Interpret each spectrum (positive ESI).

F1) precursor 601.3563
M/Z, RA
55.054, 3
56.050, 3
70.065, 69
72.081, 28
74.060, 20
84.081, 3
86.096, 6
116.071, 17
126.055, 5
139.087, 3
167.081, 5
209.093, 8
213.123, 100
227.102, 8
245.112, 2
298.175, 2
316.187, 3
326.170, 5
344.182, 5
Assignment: Ion formula probably C27H49N6O9+. Confidence 0.88. tR 3.8 min.
Fragment ions: m/z 344.182 C15H26N3O6+ | m/z 227.102 C10H15N2O4+ | m/z 213.123 C10H17N2O3+ | m/z 167.081 C8H11N2O2+ | m/z 126.055 C6H8NO2+ | m/z 116.071 C5H10NO2+ | m/z 86.096 C5H12N+ | m/z 74.060 C3H8NO+ | m/z 72.081 C4H10N+ | m/z 70.065 C4H8N+

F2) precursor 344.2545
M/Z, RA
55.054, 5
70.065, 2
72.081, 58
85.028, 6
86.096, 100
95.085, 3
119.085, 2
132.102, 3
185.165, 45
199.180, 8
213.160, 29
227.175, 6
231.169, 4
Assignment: [M+H]+ of C17H33N3O4; a weak lead is Val-Leu-Ile, CCC(C)C(NC(=O)C(CC(C)C)NC(=O)C(N)C(C)C)C(=O)O or something close to it. Likely class: Polypeptides. Confidence 0.52. tR 4.2 min.
Fragment ions: m/z 227.175 C12H23N2O2+ | m/z 213.160 C11H21N2O2+ | m/z 199.180 C11H23N2O+ | m/z 185.165 C10H21N2O+ | m/z 86.096 C5H12N+ | m/z 85.028 C4H5O2+ | m/z 72.081 C4H10N+ | m/z 55.054 C4H7+
Chance of each structure for C17H33N3O4 [M+H]+: 6% Val-Ile-Ile, CCC(C)C(NC(=O)C(NC(=O)C(N)C(C)C)C(C)CC)C(=O)O | 4% Val-Ile-Leu, CCC(C)C(NC(=O)C(N)C(C)C)C(=O)NC(CC(C)C)C(=O)O | 3% Val-Leu-Ile, CCC(C)C(NC(=O)C(CC(C)C)NC(=O)C(N)C(C)C)C(=O)O | 87% other

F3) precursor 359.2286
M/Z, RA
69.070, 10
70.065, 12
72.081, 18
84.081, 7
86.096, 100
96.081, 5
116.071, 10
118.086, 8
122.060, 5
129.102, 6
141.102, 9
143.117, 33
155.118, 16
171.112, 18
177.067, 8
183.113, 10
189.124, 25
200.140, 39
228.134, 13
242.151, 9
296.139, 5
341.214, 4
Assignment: [M+H]+ of C16H30N4O5; a weak lead is Asn-Leu-Ile, CCC(C)C(NC(=O)C(CC(C)C)NC(=O)C(N)CC(N)=O)C(=O)O or something close to it. Confidence 0.51. tR 3.9 min.
Fragment ions: m/z 242.151 C11H20N3O3+ | m/z 228.134 C10H18N3O3+ | m/z 200.140 C9H18N3O2+ | m/z 189.124 C8H17N2O3+ | m/z 183.113 C9H15N2O2+ | m/z 177.067 C9H9N2O2+ | m/z 171.112 C8H15N2O2+ | m/z 155.118 C8H15N2O+ | m/z 143.117 C7H15N2O+ | m/z 141.102 C7H13N2O+ | m/z 129.102 C6H13N2O+ | m/z 122.060 C7H8NO+ | m/z 118.086 C5H12NO2+ | m/z 116.071 C5H10NO2+ | m/z 96.081 C6H10N+ | m/z 86.096 C5H12N+ | m/z 84.081 C5H10N+ | m/z 72.081 C4H10N+ | m/z 70.065 C4H8N+ | m/z 69.070 C5H9+
Chance of each structure for C16H30N4O5 [M+H]+: 10% Asn-Ile-Ile, CCC(C)C(NC(=O)C(NC(=O)C(N)CC(N)=O)C(C)CC)C(=O)O | 4% Asn-Ile-Leu, CCC(C)C(NC(=O)C(N)CC(N)=O)C(=O)NC(CC(C)C)C(=O)O | 4% Asn-Leu-Ile, CCC(C)C(NC(=O)C(CC(C)C)NC(=O)C(N)CC(N)=O)C(=O)O | 82% other

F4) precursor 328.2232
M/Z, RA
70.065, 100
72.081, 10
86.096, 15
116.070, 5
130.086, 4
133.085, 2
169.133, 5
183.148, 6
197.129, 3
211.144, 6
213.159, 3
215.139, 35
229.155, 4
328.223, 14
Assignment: [M+H]+ of C16H29N3O4; a weak lead is CCC(C)C(NC(=O)C1CCCN1C(=O)C(N)C(C)C)C(=O)O or something close to it. Confidence 0.52. tR 3.9 min.
Fragment ions: m/z 328.223 precursor | m/z 229.155 C11H21N2O3+ (loss of C5H9NO) | m/z 215.139 C10H19N2O3+ | m/z 211.144 C11H19N2O2+ | m/z 183.148 C10H19N2O+ | m/z 169.133 C9H17N2O+ | m/z 130.086 C6H12NO2+ | m/z 116.070 C5H10NO2+ | m/z 86.096 C5H12N+ | m/z 72.081 C4H10N+ | m/z 70.065 C4H8N+
Chance of each structure for C16H29N3O4 [M+H]+: 28% Ile-Pro-Val, CCC(C)C(N)C(=O)N1CCCC1C(=O)NC(C(=O)O)C(C)C | 10% Leu-Pro-Val, CC(C)CC(N)C(=O)N1CCCC1C(=O)NC(C(=O)O)C(C)C | 3% CCC(C)C(NC(=O)C1CCCN1C(=O)C(N)C(C)C)C(=O)O | 59% other

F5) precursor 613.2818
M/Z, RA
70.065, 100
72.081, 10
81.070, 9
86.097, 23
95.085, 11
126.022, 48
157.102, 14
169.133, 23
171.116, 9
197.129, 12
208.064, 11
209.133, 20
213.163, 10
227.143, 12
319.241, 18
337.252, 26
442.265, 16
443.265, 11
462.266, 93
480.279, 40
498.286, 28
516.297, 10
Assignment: [M+NH4]+ of C26H45NO10S2; a weak lead is 3-Sulfocholyltaurine, CC(CCC(=O)NCCS(=O)(=O)O)C1CCC2C3C(O)CC4CC(OS(=O)(=O)O)CCC4(C)C3CC(O)C12C or something close to it. Confidence 0.52. tR 4.3 min.
Fragment ions: m/z 480.279 C22H42NO10+ | m/z 443.265 C24H43O3S2+ | m/z 227.143 C16H19O+ | m/z 213.163 C16H21+ | m/z 209.133 C16H17+ | m/z 208.064 C7H14NO4S+ | m/z 197.129 C10H17N2O2+ | m/z 171.116 C13H15+ | m/z 169.133 C9H17N2O+ | m/z 157.102 C12H13+ | m/z 126.022 C2H8NO3S+ | m/z 95.085 C7H11+ | m/z 86.097 C5H12N+ | m/z 81.070 C6H9+ | m/z 72.081 C4H10N+ | m/z 70.065 C4H8N+
Chance of each structure for C26H45NO10S2 [M+NH4]+: 16% 3-Sulfocholyltaurine, CC(CCC(=O)NCCS(=O)(=O)O)C1CCC2C3C(O)CC4CC(OS(=O)(=O)O)CCC4(C)C3CC(O)C12C | 8% CC(CCC(=O)NCCS(=O)(=O)O)C1CCC2C3C(OS(=O)(=O)O)CC4CC(O)CCC4(C)C3CC(O)C12C | 5% CC(CCC(=O)NCCS(=O)(=O)O)C1CCC2C3C(OS(=O)(=O)O)C(O)C4CC(O)CCC4(C)C3CCC12C | 71% other

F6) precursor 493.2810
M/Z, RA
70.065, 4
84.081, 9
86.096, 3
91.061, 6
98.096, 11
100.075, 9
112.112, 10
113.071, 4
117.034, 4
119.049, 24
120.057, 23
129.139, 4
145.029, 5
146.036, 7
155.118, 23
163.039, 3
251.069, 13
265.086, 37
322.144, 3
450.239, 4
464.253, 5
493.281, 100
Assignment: C28H37N4O4+; most likely C28H36N4O4 as [M+H]+. No structure assigned. Confidence 0.77. tR 4.0 min.
Fragment ions: m/z 493.281 precursor | m/z 464.253 C27H34N3O4+ (loss of CH3N) | m/z 450.239 C26H32N3O4+ (loss of C2H5N) | m/z 322.144 C20H20NO3+ | m/z 265.086 C17H13O3+ | m/z 251.069 C16H11O3+ | m/z 163.039 C9H7O3+ | m/z 155.118 C8H15N2O+ | m/z 146.036 C9H6O2+• | m/z 145.029 C9H5O2+ | m/z 129.139 C7H17N2+ | m/z 120.057 C8H8O+• | m/z 119.049 C8H7O+ | m/z 117.034 C8H5O+ | m/z 113.071 C5H9N2O+ | m/z 112.112 C7H14N+ | m/z 100.075 C5H10NO+ | m/z 98.096 C6H12N+ | m/z 86.096 C5H12N+ | m/z 84.081 C5H10N+ | m/z 70.065 C4H8N+
Chance of each structure for C28H36N4O4 [M+H]+: 24% O=C1C2c3cc(ccc3OC2c2ccc(O)cc2)C2CC(O)=NCCCN1CCCCNCCCN2 | 20% O=C1CC2NCCCNCCCCN(CCCN1)C(=O)C=Cc1ccc(O)c(c1)Oc1ccc2cc1 | 6% O=C1CC2NCCCNCCCCN(CCCN1)C(=O)C1c3c(cccc32)OC1c1ccc(O)cc1 | 3% O=C1CC2NCCCCNCCCN(CCCN1)C(=O)C1c3cc2ccc3OC1c1ccc(O)cc1 | 47% other

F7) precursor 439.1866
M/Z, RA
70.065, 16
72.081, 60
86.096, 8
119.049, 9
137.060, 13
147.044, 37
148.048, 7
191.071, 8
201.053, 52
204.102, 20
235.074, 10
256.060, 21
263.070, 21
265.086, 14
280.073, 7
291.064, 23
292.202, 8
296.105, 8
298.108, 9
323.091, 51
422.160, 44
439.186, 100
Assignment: C24H27N2O6+; most likely C24H26N2O6 as [M+H]+. No structure assigned. This scan alone may not settle the call. Confidence 0.79. tR 4.2 min.
Fragment ions: m/z 439.186 precursor | m/z 422.160 C24H24NO6+ (loss of NH3) | m/z 323.091 C19H15O5+ | m/z 298.108 C17H16NO4+ | m/z 296.105 C18H16O4+• | m/z 280.073 C17H12O4+• | m/z 265.086 C17H13O3+ | m/z 263.070 C17H11O3+ | m/z 256.060 C14H10NO4+ | m/z 235.074 C16H11O2+ | m/z 204.102 C12H14NO2+ | m/z 191.071 C11H11O3+ | m/z 147.044 C9H7O2+ | m/z 137.060 C8H9O2+ | m/z 119.049 C8H7O+ | m/z 86.096 C5H12N+ | m/z 72.081 C4H10N+ | m/z 70.065 C4H8N+

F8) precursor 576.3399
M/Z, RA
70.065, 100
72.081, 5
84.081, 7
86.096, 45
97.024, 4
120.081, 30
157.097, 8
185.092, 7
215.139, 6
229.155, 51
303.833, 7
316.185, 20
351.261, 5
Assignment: [M+H]+ of C29H45N5O7; a weak lead is CCC(C)C(NC(=O)C(CO)NC(=O)C1CCCN1C(=O)C(CC(C)C)NC(=O)C(N)Cc1ccccc1)C(=O)O or something close to it. Confidence 0.52. tR 4.5 min.
Fragment ions: m/z 351.261 C15H35N4O5+ | m/z 229.155 C11H21N2O3+ | m/z 215.139 C10H19N2O3+ | m/z 185.092 C8H13N2O3+ | m/z 157.097 C7H13N2O2+ | m/z 120.081 C8H10N+ | m/z 86.096 C5H12N+ | m/z 84.081 C5H10N+ | m/z 72.081 C4H10N+ | m/z 70.065 C4H8N+

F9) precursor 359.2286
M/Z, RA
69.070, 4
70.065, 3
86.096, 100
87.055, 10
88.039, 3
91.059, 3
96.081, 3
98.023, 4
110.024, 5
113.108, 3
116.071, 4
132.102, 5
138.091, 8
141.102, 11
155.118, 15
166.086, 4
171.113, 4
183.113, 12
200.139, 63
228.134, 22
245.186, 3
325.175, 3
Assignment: [M+H]+ of C16H30N4O5; a weak lead is Asn-Leu-Ile, CCC(C)C(NC(=O)C(CC(C)C)NC(=O)C(N)CC(N)=O)C(=O)O or something close to it. Confidence 0.52. tR 4.0 min.
Fragment ions: m/z 228.134 C10H18N3O3+ | m/z 200.139 C9H18N3O2+ | m/z 183.113 C9H15N2O2+ | m/z 166.086 C9H12NO2+ | m/z 155.118 C8H15N2O+ | m/z 141.102 C7H13N2O+ | m/z 138.091 C8H12NO+ | m/z 132.102 C6H14NO2+ | m/z 116.071 C5H10NO2+ | m/z 110.024 C5H4NO2+ | m/z 98.023 C4H4NO2+ | m/z 87.055 C3H7N2O+ | m/z 86.096 C5H12N+ | m/z 69.070 C5H9+

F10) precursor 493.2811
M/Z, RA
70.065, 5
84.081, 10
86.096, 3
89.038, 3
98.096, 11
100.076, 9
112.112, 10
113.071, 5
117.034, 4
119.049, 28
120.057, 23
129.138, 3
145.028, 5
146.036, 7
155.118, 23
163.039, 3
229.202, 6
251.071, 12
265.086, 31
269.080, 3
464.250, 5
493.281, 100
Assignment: C28H37N4O4+; most likely C28H36N4O4 as [M+H]+. No structure assigned. Confidence 0.77. tR 3.9 min.
Fragment ions: m/z 493.281 precursor | m/z 269.080 C16H13O4+ | m/z 265.086 C17H13O3+ | m/z 251.071 C16H11O3+ | m/z 229.202 C11H25N4O+ | m/z 163.039 C9H7O3+ | m/z 155.118 C8H15N2O+ | m/z 146.036 C9H6O2+• | m/z 145.028 C9H5O2+ | m/z 129.138 C7H17N2+ | m/z 120.057 C8H8O+• | m/z 119.049 C8H7O+ | m/z 117.034 C8H5O+ | m/z 113.071 C5H9N2O+ | m/z 112.112 C7H14N+ | m/z 100.076 C5H10NO+ | m/z 98.096 C6H12N+ | m/z 89.038 C7H5+ | m/z 86.096 C5H12N+ | m/z 84.081 C5H10N+ | m/z 70.065 C4H8N+
Chance of each structure for C28H36N4O4 [M+H]+: 24% O=C1C2c3cc(ccc3OC2c2ccc(O)cc2)C2CC(O)=NCCCN1CCCCNCCCN2 | 20% O=C1CC2NCCCNCCCCN(CCCN1)C(=O)C=Cc1ccc(O)c(c1)Oc1ccc2cc1 | 6% O=C1CC2NCCCNCCCCN(CCCN1)C(=O)C1c3c(cccc32)OC1c1ccc(O)cc1 | 3% O=C1CC2NCCCCNCCCN(CCCN1)C(=O)C1c3cc2ccc3OC1c1ccc(O)cc1 | 47% other

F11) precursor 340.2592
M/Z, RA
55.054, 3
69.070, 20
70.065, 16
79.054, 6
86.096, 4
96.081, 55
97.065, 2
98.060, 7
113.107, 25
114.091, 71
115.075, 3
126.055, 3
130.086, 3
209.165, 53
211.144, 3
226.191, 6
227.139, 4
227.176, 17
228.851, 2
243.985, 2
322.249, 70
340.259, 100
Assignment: [M+H]+ of C18H33N3O3, probably O=C1CCCCCNC(=O)CCCCCNC(=O)CCCCCN1. Confidence 0.74. tR 3.9 min.
Fragment ions: m/z 340.259 precursor | m/z 322.249 C18H32N3O2+ (loss of H2O) | m/z 227.176 C12H23N2O2+ | m/z 227.139 C11H19N2O3+ | m/z 226.191 C12H24N3O+ | m/z 211.144 C11H19N2O2+ | m/z 209.165 C12H21N2O+ | m/z 114.091 C6H12NO+ | m/z 113.107 C6H13N2+ | m/z 98.060 C5H8NO+ | m/z 96.081 C6H10N+ | m/z 86.096 C5H12N+ | m/z 79.054 C6H7+ | m/z 70.065 C4H8N+ | m/z 69.070 C5H9+
Chance of each structure for C18H33N3O3 [M+H]+: 74% O=C1CCCCCNC(=O)CCCCCNC(=O)CCCCCN1 | 26% other

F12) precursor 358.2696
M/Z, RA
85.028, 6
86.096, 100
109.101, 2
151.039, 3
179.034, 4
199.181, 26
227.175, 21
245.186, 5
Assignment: C18H36N3O4+; most likely C18H35N3O4 as [M+H]+. No structure assigned. Confidence 0.98. tR 4.5 min.
Fragment ions: m/z 245.186 C12H25N2O3+ | m/z 227.175 C12H23N2O2+ | m/z 199.181 C11H23N2O+ | m/z 179.034 C9H7O4+ | m/z 86.096 C5H12N+ | m/z 85.028 C4H5O2+
Chance of each structure for C18H35N3O4 [M+H]+: 15% Leu-leu-leu, CC(C)CC(N)C(=O)NC(CC(C)C)C(=O)NC(CC(C)C)C(=O)O | 4% Ile-Ile-Ile, CCC(C)C(N)C(=O)NC(C(=O)NC(C(=O)O)C(C)CC)C(C)CC | 81% other

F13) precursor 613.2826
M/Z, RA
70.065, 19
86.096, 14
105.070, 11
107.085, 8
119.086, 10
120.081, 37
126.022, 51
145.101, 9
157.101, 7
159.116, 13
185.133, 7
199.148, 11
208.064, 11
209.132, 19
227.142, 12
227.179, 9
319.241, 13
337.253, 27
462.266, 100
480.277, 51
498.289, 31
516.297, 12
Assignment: Ion formula C26H49N2O10S2+; adduct and structure open. Likely class: Steroids and steroid derivatives. Confidence 0.97. tR 4.4 min.
Fragment ions: m/z 516.297 C26H46NO7S+ (loss of H3NO3S) | m/z 227.179 C17H23+ | m/z 227.142 C16H19O+ | m/z 208.064 C7H14NO4S+ | m/z 199.148 C15H19+ | m/z 185.133 C14H17+ | m/z 159.116 C12H15+ | m/z 157.101 C12H13+ | m/z 145.101 C11H13+ | m/z 126.022 C2H8NO3S+ | m/z 120.081 C8H10N+ | m/z 119.086 C9H11+ | m/z 107.085 C8H11+ | m/z 105.070 C8H9+ | m/z 86.096 C5H12N+ | m/z 70.065 C4H8N+

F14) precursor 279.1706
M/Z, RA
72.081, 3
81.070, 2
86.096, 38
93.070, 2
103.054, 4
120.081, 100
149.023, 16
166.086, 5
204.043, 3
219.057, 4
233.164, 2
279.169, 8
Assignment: [M+H]+ of C15H22N2O3; a weak lead is H-Ile-Phe, CCC(C)C(N)C(=O)NC(Cc1ccccc1)C(=O)O or something close to it. Confidence 0.64. tR 4.2 min.
Fragment ions: m/z 279.169 precursor | m/z 166.086 C9H12NO2+ | m/z 149.023 C8H5O3+ | m/z 120.081 C8H10N+ | m/z 86.096 C5H12N+
Chance of each structure for C15H22N2O3 [M+H]+: 12% H-Leu-Phe-OH, CC(C)CC(N)C(=O)NC(Cc1ccccc1)C(=O)O | 6% H-Phe-Leu-OH, CC(C)CC(NC(=O)C(N)Cc1ccccc1)C(=O)O | 5% H-Ile-Phe, CCC(C)C(N)C(=O)NC(Cc1ccccc1)C(=O)O | 3% Phenylalanylisoleucine, CCC(C)C(NC(=O)C(N)Cc1ccccc1)C(=O)O | 74% other

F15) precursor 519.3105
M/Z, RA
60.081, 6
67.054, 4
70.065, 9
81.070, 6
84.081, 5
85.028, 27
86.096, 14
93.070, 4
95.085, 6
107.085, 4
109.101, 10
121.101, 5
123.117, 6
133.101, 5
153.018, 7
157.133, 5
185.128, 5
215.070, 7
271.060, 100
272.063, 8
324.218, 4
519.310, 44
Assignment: Fragments with one fitting formula: 133.101 C10H13+, 123.117 C9H15+, 109.101 C8H13+, 95.085 C7H11+, 86.096 C5H12N+, 85.028 C4H5O2+, 81.070 C6H9+, 70.065 C4H8N+, 60.081 C3H10N+. tR 4.4 min.

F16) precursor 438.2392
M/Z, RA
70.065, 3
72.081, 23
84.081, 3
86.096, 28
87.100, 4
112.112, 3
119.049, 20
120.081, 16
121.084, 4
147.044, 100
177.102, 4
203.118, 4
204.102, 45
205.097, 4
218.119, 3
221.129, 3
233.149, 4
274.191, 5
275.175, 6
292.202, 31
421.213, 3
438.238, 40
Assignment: [M+H]+ of C25H31N3O4; best candidate, uncertain: Dicoumaroyl Spermidine, O=C(C=Cc1ccc(O)cc1)NCCCCNCCCNC(=O)C=Cc1ccc(O)cc1. Confidence 0.52. tR 4.1 min.
Fragment ions: m/z 438.238 precursor | m/z 292.202 C16H26N3O2+ | m/z 275.175 C16H23N2O2+ | m/z 274.191 C16H24N3O+ | m/z 233.149 C10H21N2O4+ | m/z 204.102 C12H14NO2+ | m/z 177.102 C10H13N2O+ | m/z 147.044 C9H7O2+ | m/z 120.081 C8H10N+ | m/z 119.049 C8H7O+ | m/z 86.096 C5H12N+ | m/z 72.081 C4H10N+
Chance of each structure for C25H31N3O4 [M+H]+: 52% Dicoumaroyl Spermidine, O=C(C=Cc1ccc(O)cc1)NCCCCNCCCNC(=O)C=Cc1ccc(O)cc1 | 9% O=C1CC(c2ccc(O)cc2)NCCCN(C(=O)C=Cc2ccc(O)cc2)CCCCN1 | 3% O=C1CC(c2ccc(O)cc2)NCCCCN(C(=O)C=Cc2ccc(O)cc2)CCCN1 (in silico) | 36% other

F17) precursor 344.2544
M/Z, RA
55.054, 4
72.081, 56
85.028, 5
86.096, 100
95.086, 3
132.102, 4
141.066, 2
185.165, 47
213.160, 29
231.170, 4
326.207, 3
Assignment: [M+H]+ of C17H33N3O4; a weak lead is Val-Leu-Ile, CCC(C)C(NC(=O)C(CC(C)C)NC(=O)C(N)C(C)C)C(=O)O or something close to it. Likely class: Polypeptides. Confidence 0.52. tR 4.3 min.
Fragment ions: m/z 231.170 C11H23N2O3+ | m/z 213.160 C11H21N2O2+ | m/z 185.165 C10H21N2O+ | m/z 132.102 C6H14NO2+ | m/z 86.096 C5H12N+ | m/z 85.028 C4H5O2+ | m/z 72.081 C4H10N+
Chance of each structure for C17H33N3O4 [M+H]+: 6% Val-Ile-Ile, CCC(C)C(NC(=O)C(NC(=O)C(N)C(C)C)C(C)CC)C(=O)O | 4% Val-Ile-Leu, CCC(C)C(NC(=O)C(N)C(C)C)C(=O)NC(CC(C)C)C(=O)O | 3% Val-Leu-Ile, CCC(C)C(NC(=O)C(CC(C)C)NC(=O)C(N)C(C)C)C(=O)O | 87% other

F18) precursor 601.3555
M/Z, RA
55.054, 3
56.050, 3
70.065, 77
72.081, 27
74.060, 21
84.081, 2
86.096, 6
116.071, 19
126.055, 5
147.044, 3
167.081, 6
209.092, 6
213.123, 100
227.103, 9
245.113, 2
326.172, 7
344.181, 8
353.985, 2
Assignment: Ion formula probably C27H49N6O9+. Confidence 0.88. tR 3.9 min.
Fragment ions: m/z 344.181 C15H26N3O6+ | m/z 326.172 C15H24N3O5+ | m/z 227.103 C10H15N2O4+ | m/z 213.123 C10H17N2O3+ | m/z 209.092 C10H13N2O3+ | m/z 167.081 C8H11N2O2+ | m/z 126.055 C6H8NO2+ | m/z 116.071 C5H10NO2+ | m/z 86.096 C5H12N+ | m/z 74.060 C3H8NO+ | m/z 72.081 C4H10N+ | m/z 70.065 C4H8N+

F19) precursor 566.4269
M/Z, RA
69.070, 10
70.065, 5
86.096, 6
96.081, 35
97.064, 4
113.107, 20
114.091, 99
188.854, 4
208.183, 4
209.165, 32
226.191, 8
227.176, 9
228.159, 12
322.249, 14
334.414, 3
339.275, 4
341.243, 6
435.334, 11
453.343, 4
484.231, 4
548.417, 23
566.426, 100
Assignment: [M+H]+ of C30H55N5O5; best candidate, uncertain: O=C1CCCCCNC(=O)CCCCCNC(=O)CCCCCNC(=O)CCCCCNC(=O)CCCCCN1. Confidence 0.56. tR 4.4 min.
Fragment ions: m/z 566.426 precursor | m/z 548.417 C30H54N5O4+ (loss of H2O) | m/z 453.343 C24H45N4O4+ | m/z 435.334 C24H43N4O3+ | m/z 341.243 C18H33N2O4+ | m/z 339.275 C18H35N4O2+ | m/z 322.249 C18H32N3O2+ | m/z 228.159 C12H22NO3+ | m/z 227.176 C12H23N2O2+ | m/z 226.191 C12H24N3O+ | m/z 209.165 C12H21N2O+ | m/z 114.091 C6H12NO+ | m/z 113.107 C6H13N2+ | m/z 97.064 C6H9O+ | m/z 96.081 C6H10N+ | m/z 86.096 C5H12N+ | m/z 70.065 C4H8N+ | m/z 69.070 C5H9+
Chance of each structure for C30H55N5O5 [M+H]+: 56% O=C1CCCCCNC(=O)CCCCCNC(=O)CCCCCNC(=O)CCCCCNC(=O)CCCCCN1 | 44% other

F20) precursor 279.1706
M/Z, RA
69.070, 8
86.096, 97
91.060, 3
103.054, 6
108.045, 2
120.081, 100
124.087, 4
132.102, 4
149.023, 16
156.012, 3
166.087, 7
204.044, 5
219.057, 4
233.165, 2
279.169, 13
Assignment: [M+H]+ of C15H22N2O3; a weak lead is H-Ile-Phe, CCC(C)C(N)C(=O)NC(Cc1ccccc1)C(=O)O or something close to it. Confidence 0.63. tR 3.9 min.
Fragment ions: m/z 279.169 precursor | m/z 166.087 C9H12NO2+ | m/z 149.023 C8H5O3+ | m/z 132.102 C6H14NO2+ | m/z 120.081 C8H10N+ | m/z 103.054 C8H7+ | m/z 86.096 C5H12N+ | m/z 69.070 C5H9+
Chance of each structure for C15H22N2O3 [M+H]+: 12% H-Leu-Phe-OH, CC(C)CC(N)C(=O)NC(Cc1ccccc1)C(=O)O | 6% H-Phe-Leu-OH, CC(C)CC(NC(=O)C(N)Cc1ccccc1)C(=O)O | 5% H-Ile-Phe, CCC(C)C(N)C(=O)NC(Cc1ccccc1)C(=O)O | 3% Phenylalanylisoleucine, CCC(C)C(NC(=O)C(N)Cc1ccccc1)C(=O)O | 74% other

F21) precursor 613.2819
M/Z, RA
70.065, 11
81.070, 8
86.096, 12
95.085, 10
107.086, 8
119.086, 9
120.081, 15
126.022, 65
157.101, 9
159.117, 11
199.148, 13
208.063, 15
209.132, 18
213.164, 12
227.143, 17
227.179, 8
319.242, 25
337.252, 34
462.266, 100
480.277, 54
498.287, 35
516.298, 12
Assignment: Ion formula C26H49N2O10S2+; adduct and structure open. Likely class: Steroids and steroid derivatives. Confidence 0.97. tR 4.5 min.
Fragment ions: m/z 516.298 C26H46NO7S+ (loss of H3NO3S) | m/z 227.179 C17H23+ | m/z 227.143 C16H19O+ | m/z 213.164 C16H21+ | m/z 208.063 C7H14NO4S+ | m/z 199.148 C15H19+ | m/z 159.117 C12H15+ | m/z 157.101 C12H13+ | m/z 126.022 C2H8NO3S+ | m/z 120.081 C8H10N+ | m/z 119.086 C9H11+ | m/z 107.086 C8H11+ | m/z 95.085 C7H11+ | m/z 86.096 C5H12N+ | m/z 81.070 C6H9+ | m/z 70.065 C4H8N+

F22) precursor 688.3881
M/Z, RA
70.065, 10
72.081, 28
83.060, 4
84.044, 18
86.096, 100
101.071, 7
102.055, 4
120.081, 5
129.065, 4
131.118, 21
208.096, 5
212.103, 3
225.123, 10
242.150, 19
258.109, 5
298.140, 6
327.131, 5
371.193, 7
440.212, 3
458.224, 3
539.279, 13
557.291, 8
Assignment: C30H54N7O11+; most likely C30H53N7O11 as [M+H]+. No structure assigned. Confidence 0.74. tR 4.1 min.
Fragment ions: m/z 557.291 C24H41N6O9+ | m/z 539.279 C21H41N5O11+• | m/z 371.193 C16H27N4O6+ | m/z 327.131 C13H19N4O6+ | m/z 258.109 C10H16N3O5+ | m/z 242.150 C11H20N3O3+ | m/z 225.123 C11H17N2O3+ | m/z 208.096 C11H14NO3+ | m/z 131.118 C6H15N2O+ | m/z 129.065 C5H9N2O2+ | m/z 120.081 C8H10N+ | m/z 101.071 C4H9N2O+ | m/z 86.096 C5H12N+ | m/z 84.044 C4H6NO+ | m/z 72.081 C4H10N+ | m/z 70.065 C4H8N+

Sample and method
Source: Mus musculus
Instrument: Q Exactive
Preparation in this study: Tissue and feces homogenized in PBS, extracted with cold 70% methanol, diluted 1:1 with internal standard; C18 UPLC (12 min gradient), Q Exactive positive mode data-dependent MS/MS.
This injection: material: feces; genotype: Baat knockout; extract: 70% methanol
Project: BAAT knockout mouse metabolome
Keywords: Mouse, bile acid, BAAT
